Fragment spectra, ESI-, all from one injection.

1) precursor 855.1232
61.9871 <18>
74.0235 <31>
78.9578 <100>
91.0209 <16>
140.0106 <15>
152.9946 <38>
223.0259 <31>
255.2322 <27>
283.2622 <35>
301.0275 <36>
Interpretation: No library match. No formula scored well.

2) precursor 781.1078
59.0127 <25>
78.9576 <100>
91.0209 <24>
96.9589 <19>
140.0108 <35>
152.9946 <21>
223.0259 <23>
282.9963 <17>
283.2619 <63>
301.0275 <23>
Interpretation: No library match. No formula scored well.

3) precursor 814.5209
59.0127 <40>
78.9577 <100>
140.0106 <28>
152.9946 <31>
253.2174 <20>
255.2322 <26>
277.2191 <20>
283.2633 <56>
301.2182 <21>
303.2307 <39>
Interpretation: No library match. No formula scored well.

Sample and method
Species named by the depositors: Rattus norvegicus
Mass spectrometer: Thermo Q Exactive HF-X Orbitrap
Run details: method: negative ion mode, reversed phase HSS T3; chromatography: Reversed phase; ACQUITY UPLC HSS T3 (100 x 2.1mm,1.8um); material: Rat H9C2 cell line
Data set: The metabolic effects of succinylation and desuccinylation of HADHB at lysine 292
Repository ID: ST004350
